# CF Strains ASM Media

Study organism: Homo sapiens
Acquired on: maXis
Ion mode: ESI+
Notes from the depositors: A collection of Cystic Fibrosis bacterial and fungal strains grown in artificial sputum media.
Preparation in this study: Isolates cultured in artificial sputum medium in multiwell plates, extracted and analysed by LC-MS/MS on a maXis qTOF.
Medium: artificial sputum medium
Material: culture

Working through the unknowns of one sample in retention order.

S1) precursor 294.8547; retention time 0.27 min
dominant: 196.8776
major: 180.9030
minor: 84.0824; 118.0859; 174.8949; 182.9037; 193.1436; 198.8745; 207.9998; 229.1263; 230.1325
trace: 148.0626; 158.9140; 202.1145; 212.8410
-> Mass differences fit H3PO4 to 196.8776.

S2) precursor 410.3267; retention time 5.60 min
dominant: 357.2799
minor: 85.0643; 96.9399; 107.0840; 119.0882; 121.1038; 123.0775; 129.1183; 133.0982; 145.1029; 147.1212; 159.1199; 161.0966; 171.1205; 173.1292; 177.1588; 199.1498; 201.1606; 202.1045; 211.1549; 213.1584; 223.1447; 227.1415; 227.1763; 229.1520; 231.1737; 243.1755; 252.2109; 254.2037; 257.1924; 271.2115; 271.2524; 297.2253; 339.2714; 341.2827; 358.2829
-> Ion formula C24H44NO4+; adduct and structure open.

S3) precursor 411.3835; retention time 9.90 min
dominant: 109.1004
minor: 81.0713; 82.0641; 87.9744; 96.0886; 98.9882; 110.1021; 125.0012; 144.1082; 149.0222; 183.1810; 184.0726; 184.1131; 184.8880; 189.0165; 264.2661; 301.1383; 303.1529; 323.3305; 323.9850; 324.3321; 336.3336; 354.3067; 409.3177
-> Best ion formula, uncertain: C26H51O3+.
Peak assignments: m/z 323.3305 C22H43O+ | m/z 109.1004 C8H13+ | m/z 81.0713 C6H9+

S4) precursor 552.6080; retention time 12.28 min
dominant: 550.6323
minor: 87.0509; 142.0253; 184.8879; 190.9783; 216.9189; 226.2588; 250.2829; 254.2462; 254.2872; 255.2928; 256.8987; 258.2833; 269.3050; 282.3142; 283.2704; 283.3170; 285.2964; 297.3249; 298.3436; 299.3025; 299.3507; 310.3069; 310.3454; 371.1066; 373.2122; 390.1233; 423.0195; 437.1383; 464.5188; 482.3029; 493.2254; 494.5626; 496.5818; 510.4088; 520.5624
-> Best ion formula, uncertain: C37H78NO+. Much of the strong signal is not assigned to this ion.
